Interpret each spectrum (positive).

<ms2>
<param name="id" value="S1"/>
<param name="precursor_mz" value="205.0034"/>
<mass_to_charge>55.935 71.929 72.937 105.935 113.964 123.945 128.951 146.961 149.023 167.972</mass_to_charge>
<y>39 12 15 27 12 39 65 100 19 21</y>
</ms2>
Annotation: Likely inorganic or metal-containing ion. Estimated probability 0.80. RT = 5.7 min

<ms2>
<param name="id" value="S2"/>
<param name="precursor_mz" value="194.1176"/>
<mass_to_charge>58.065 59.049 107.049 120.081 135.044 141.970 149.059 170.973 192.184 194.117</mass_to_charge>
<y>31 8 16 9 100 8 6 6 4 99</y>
<ann>"C3H8N+" "C3H7O+" "C7H7O+ loss of C4H9NO" "C8H10N+ loss of C3H6O2" "C8H7O2+ loss of C3H9N" "" "C9H9O2+ loss of C2H7N" "" "" "precursor"</ann>
</ms2>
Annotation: [M]+ of C11H16NO2; best candidate, uncertain: (4-carboxyphenyl)methyl-trimethylazanium, C[N+](C)(C)Cc1ccc(C(=O)O)cc1. Estimated probability 0.56. RT = 5.7 min.
Candidates for C11H16NO2 [M]+, with the chance of each: (4-carboxyphenyl)methyl-trimethylazanium, C[N+](C)(C)Cc1ccc(C(=O)O)cc1 (56%); (3-carboxyphenyl)methyl-trimethylazanium, C[N+](C)(C)Cc1cccc(C(=O)O)c1 (6%); not listed (38%)

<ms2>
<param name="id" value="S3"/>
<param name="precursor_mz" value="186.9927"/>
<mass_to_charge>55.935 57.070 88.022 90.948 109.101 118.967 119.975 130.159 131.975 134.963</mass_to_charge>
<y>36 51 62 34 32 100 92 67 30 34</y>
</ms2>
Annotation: Likely inorganic or metal-containing ion. Estimated probability 0.80. RT = 5.7 min

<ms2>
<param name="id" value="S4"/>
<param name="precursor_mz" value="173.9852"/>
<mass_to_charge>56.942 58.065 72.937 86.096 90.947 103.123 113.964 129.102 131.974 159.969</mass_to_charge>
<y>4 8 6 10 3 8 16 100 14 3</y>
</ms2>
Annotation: Probably not a sample metabolite as such: iron adduct ion, FeC4H8NO3+. A better scan would help confirm this. Estimated probability 0.93. RT = 5.7 min

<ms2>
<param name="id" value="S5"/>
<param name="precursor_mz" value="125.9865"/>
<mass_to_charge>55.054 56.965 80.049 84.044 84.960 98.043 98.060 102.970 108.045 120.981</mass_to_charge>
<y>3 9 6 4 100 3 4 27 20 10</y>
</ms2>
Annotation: Probably not a sample metabolite as such: calcium adduct ion, CaC3H4NO2+. Estimated probability 0.65. RT = 5.7 min

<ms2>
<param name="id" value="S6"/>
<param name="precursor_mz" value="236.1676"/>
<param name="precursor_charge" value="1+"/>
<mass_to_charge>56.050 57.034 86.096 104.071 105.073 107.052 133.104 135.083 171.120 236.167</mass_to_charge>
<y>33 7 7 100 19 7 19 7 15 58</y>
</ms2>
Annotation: Candidate ion formulas, none certain: C11H26NO2S+ (74% of fragment height). The first would be C11H25NO2S as [M+H]+. Assuming C11H26NO2S+: fragments: 171.120 C10H19S+, 135.083 C6H15OS+, 133.104 C7H17S+, 107.052 C4H11OS+, 104.071 C4H10NO2+, 86.096 C5H12N+, 57.034 C3H5O+, 56.050 C3H6N+. RT = 5.7 min

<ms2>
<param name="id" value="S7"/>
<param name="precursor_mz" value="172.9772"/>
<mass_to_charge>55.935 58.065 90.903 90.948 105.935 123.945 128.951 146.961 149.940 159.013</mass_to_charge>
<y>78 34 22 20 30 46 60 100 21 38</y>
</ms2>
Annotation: Likely inorganic or metal-containing ion. Estimated probability 0.80. RT = 5.7 min

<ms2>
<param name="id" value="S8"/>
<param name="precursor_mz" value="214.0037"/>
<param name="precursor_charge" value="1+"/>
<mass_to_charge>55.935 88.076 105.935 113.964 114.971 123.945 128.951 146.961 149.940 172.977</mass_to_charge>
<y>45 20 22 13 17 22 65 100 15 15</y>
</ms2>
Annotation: Likely inorganic or metal-containing ion. Estimated probability 0.80. RT = 5.7 min

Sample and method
MS platform: Q Exactive
Run type: blank
Study: BAAT knockout mouse metabolome
Tags: Mouse, bile acid, BAAT
